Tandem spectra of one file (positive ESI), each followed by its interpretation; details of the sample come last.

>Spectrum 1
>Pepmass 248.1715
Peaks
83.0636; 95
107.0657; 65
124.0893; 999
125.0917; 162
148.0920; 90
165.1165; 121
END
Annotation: Tentative composition C12H19N6+. The selected precursor is its M+1 isotope peak. tR 525 s.

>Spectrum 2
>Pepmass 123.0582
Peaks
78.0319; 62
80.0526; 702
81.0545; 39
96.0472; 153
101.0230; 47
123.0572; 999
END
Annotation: Losses from the precursor: HCN to 96.0472, HNCO to 80.0526. No confident formula. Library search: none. tR 549 s.

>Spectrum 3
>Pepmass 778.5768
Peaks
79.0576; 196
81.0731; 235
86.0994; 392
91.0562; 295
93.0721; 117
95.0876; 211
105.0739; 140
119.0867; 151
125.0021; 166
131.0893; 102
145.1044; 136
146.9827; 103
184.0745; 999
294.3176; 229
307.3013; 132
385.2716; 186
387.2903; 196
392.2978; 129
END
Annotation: Tentative composition C45H81NO7P+. tR 518 s.
Peak formulas, by exact mass: 387.2903 C25H39O3+ | 307.3013 C21H39O+ | 294.3176 C20H40N+ | 146.9827 C4H4O4P+ | 119.0867 C9H11+ | 91.0562 C7H7+

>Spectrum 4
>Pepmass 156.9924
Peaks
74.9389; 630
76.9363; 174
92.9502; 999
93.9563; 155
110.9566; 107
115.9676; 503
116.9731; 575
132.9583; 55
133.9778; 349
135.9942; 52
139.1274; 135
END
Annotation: Reads as inorganic or metal-containing ion. tR 539 s.

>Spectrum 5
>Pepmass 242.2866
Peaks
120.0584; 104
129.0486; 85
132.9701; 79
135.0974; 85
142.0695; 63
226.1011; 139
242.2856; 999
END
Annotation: Tentative composition C16H36N+. A better scan would help confirm this. tR 525 s.

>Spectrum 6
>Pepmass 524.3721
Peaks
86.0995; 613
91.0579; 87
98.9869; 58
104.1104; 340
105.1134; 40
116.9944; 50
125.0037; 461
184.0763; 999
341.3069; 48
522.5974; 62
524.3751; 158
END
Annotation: Ion formula C26H55NO7P+; adduct and structure open. A better scan would help confirm this. tR 528 s.
Peak formulas, by exact mass: 524.3751 C26H55NO7P+ (precursor) | 341.3069 C21H41O3+ loss of C5H14NO4P

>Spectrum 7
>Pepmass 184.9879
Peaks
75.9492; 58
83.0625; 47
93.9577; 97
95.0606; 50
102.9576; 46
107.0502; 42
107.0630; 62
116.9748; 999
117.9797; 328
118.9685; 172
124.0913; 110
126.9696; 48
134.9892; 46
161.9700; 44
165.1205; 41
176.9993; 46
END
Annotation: Reads as inorganic or metal-containing ion. tR 537 s.

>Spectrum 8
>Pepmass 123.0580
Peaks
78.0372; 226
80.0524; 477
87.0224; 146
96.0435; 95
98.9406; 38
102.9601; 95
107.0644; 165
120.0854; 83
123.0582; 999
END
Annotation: Losses from the precursor: HNCO to 80.0524, CH3NO to 78.0372. No confident formula. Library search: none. tR 535 s.

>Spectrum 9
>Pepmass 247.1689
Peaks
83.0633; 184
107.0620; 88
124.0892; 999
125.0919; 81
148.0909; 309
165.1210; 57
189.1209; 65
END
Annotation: Tentative composition C12H19N6+. A better scan would help confirm this. Some main peaks are unassigned, so the spectrum may be mixed. tR 527 s.

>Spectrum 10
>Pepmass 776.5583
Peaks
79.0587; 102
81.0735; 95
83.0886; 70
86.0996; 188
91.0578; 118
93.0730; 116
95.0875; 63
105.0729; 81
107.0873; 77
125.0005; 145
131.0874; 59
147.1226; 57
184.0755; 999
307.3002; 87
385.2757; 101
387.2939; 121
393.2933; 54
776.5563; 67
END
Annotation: Tentative composition C45H79NO7P+. tR 520 s.
Peak formulas, by exact mass: 776.5563 C45H79NO7P+ (precursor) | 307.3002 C21H39O+ | 131.0874 C10H11+ | 107.0873 C8H11+ | 95.0875 C7H11+

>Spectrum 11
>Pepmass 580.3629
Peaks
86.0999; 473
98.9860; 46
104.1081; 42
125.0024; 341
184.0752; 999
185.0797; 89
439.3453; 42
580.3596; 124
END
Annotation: Ion C28H55NO9P+, likely [M+H]+ of C28H54NO9P; structure open. tR 523 s.
Peak formulas, by exact mass: 580.3596 C28H55NO9P+ (precursor) | 439.3453 C26H47O5+ loss of C2H8NO4P | 104.1081 C5H14NO+ | 98.9860 H4O4P+

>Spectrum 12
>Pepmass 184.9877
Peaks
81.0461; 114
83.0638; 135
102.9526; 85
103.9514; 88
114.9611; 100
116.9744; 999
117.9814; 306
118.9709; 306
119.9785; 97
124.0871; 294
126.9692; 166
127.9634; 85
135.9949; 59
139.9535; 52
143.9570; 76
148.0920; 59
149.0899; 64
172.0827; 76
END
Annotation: Reads as inorganic or metal-containing ion. tR 533 s.

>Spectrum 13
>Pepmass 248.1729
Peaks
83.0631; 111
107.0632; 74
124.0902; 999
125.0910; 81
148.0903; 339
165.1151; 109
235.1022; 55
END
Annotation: Tentative composition C12H19N6+. The selected precursor is its M+1 isotope peak. tR 523 s.

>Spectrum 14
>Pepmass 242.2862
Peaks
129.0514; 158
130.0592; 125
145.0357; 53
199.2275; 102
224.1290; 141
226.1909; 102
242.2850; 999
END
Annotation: Tentative composition C16H36N+. A better scan would help confirm this. tR 512 s.

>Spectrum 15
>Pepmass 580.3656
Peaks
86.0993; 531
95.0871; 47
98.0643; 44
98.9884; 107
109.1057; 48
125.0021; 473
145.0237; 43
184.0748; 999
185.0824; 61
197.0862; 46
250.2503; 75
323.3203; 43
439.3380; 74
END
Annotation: Ion C28H55NO9P+, likely [M+H]+ of C28H54NO9P; structure open. A better scan would help confirm this. tR 522 s.
Peak formulas, by exact mass: 250.2503 C17H32N+ | 95.0871 C7H11+

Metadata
Organism: Mus musculus
Instrument: maXis
Study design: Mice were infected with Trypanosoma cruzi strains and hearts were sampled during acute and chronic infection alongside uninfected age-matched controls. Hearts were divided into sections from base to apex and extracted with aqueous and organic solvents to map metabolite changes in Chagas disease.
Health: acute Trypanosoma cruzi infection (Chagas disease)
Material: heart tissue
Dataset: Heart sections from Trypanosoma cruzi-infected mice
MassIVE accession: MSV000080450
